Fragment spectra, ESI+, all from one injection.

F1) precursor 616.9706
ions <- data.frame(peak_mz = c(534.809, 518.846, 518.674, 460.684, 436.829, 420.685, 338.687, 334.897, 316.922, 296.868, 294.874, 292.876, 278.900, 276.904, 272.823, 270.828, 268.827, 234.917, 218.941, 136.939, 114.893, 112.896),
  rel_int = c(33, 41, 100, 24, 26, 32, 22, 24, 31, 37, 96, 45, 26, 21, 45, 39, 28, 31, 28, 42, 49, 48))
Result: Likely inorganic or metal-containing ion. A better scan would help confirm this. Estimated probability 0.78. Eluted at 0.4 min.

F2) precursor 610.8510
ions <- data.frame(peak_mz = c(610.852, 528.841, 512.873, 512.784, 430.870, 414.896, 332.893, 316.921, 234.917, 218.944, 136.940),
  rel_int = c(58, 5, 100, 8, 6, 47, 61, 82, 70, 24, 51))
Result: Likely inorganic or metal-containing ion. Estimated probability 0.80. Eluted at 0.5 min.

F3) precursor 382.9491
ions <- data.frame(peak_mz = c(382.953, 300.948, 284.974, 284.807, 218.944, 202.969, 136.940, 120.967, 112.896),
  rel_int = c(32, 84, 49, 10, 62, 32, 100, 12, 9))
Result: Likely inorganic or metal-containing ion. Estimated probability 0.80. Eluted at 0.4 min.

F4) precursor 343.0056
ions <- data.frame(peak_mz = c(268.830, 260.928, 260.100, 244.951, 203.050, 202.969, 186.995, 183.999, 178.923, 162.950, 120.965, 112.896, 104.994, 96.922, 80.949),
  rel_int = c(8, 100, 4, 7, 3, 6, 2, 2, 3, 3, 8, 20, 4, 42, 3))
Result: Likely inorganic or metal-containing ion. Estimated probability 0.80. Eluted at 0.4 min.

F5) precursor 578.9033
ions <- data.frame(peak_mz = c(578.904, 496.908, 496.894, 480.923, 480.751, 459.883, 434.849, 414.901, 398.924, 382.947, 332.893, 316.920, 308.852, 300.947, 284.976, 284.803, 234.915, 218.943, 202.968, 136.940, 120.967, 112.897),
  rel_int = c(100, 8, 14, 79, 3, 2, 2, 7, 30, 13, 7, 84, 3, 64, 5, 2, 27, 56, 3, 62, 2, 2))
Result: Likely inorganic or metal-containing ion. Estimated probability 0.80. Eluted at 0.5 min.

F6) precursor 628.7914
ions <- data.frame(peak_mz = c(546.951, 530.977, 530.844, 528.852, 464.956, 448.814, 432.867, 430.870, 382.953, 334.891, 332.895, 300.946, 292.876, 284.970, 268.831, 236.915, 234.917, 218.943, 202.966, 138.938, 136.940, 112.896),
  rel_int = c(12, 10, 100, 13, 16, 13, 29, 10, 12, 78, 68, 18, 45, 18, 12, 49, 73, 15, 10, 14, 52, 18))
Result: Likely inorganic or metal-containing ion. Estimated probability 0.80. Eluted at 0.4 min.

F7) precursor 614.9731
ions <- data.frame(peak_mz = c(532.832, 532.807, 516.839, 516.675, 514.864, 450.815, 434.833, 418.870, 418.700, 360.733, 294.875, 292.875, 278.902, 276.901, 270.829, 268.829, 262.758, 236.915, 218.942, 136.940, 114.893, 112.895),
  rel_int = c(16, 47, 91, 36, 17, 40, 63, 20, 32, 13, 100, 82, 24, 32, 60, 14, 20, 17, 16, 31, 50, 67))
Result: Likely inorganic or metal-containing ion. Estimated probability 0.80. Eluted at 0.4 min.

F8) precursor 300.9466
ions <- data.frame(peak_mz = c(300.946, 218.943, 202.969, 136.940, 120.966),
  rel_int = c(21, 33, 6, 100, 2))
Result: Likely inorganic or metal-containing ion. Estimated probability 0.80. Eluted at 0.5 min.

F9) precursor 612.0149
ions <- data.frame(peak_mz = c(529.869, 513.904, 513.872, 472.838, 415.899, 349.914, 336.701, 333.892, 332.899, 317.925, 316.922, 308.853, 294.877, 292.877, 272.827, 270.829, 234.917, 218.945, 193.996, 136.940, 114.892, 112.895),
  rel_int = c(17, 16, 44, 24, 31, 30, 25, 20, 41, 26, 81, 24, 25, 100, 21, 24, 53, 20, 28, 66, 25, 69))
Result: Likely inorganic or metal-containing ion. A better scan would help confirm this. Estimated probability 0.78. Eluted at 0.4 min.

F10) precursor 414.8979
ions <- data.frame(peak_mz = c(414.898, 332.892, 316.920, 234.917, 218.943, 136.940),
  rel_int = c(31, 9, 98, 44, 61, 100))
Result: Likely inorganic or metal-containing ion. Estimated probability 0.80. Eluted at 0.5 min.

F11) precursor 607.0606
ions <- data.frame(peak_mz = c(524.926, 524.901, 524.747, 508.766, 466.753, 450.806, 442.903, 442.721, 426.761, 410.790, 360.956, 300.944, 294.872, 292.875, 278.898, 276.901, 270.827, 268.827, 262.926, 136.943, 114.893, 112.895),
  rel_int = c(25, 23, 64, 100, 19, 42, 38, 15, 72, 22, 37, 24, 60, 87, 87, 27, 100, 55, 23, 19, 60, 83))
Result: Likely inorganic or metal-containing ion. Estimated probability 0.80. Eluted at 0.4 min.

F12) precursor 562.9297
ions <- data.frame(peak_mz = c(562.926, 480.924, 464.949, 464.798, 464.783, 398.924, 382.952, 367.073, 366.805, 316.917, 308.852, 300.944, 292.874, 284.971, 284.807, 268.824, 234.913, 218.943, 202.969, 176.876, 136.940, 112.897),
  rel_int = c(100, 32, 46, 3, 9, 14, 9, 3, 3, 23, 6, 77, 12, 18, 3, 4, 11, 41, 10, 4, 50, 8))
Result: Likely inorganic or metal-containing ion. Estimated probability 0.80. Eluted at 0.5 min.

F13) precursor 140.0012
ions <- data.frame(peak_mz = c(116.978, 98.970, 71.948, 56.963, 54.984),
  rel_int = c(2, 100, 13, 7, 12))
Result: Likely inorganic or metal-containing ion. Estimated probability 0.80. Eluted at 0.2 min.

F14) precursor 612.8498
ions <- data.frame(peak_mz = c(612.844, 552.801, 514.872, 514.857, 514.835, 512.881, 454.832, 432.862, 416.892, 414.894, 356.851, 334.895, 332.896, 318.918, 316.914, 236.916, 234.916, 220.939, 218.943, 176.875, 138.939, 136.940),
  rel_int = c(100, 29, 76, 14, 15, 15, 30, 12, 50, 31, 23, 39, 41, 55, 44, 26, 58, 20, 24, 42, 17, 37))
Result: Likely inorganic or metal-containing ion. Estimated probability 0.80. Eluted at 0.5 min.

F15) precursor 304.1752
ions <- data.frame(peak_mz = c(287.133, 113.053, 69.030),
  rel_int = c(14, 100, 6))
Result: Ion formula probably C14H26NO6+. Some main peaks are unassigned, so the spectrum may be mixed. Eluted at 0.3 min.

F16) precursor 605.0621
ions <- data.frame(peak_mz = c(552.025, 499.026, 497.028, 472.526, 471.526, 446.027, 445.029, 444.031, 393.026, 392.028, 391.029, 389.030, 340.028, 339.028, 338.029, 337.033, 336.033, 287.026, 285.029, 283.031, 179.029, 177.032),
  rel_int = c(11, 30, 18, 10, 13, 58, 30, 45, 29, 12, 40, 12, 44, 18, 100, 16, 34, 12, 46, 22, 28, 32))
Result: Likely inorganic or metal-containing ion. A better scan would help confirm this. Estimated probability 0.78. Eluted at 0.4 min.

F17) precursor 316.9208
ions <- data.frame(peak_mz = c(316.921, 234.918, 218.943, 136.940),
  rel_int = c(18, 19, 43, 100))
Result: Likely salt cluster ion: C4H9O8PNaK2+. Estimated probability 0.97. Eluted at 0.5 min.

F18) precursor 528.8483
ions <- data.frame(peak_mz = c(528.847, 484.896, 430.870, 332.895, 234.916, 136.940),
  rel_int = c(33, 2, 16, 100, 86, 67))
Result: Likely inorganic or metal-containing ion. Estimated probability 0.80. Eluted at 0.5 min.

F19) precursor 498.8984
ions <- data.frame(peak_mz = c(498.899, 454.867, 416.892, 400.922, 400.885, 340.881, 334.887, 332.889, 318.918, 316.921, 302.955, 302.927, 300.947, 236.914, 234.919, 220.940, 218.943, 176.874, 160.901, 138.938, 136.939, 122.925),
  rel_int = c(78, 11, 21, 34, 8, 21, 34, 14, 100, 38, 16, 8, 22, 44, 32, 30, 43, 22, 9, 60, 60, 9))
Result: Likely inorganic or metal-containing ion. Estimated probability 0.80. Eluted at 0.5 min.

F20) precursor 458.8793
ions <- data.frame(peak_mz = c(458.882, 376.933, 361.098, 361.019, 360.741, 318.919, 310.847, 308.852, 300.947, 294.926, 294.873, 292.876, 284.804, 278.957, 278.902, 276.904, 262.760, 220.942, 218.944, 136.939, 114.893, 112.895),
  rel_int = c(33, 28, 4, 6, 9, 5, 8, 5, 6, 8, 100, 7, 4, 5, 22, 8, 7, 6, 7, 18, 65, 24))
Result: Likely inorganic or metal-containing ion. Estimated probability 0.80. Eluted at 0.4 min.

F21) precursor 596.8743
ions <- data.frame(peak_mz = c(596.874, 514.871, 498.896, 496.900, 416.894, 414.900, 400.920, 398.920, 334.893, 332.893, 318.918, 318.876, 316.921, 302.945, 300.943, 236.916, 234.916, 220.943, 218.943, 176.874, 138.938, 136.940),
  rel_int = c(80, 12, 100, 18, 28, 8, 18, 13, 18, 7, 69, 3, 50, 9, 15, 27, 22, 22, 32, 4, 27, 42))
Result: Likely inorganic or metal-containing ion. Estimated probability 0.80. Eluted at 0.4 min.

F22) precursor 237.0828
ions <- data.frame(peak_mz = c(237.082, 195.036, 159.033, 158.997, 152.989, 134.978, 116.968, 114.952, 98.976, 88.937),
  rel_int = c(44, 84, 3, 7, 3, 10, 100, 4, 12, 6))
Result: Likely calcium adduct ion: CaC8H21O3S+. Estimated probability 0.93. Eluted at 0.1 min.

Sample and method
Organism or sample type: Homo sapiens
Method: positive mode QTOF
Clinical group: healthy control
Material: fasted plasma
Title: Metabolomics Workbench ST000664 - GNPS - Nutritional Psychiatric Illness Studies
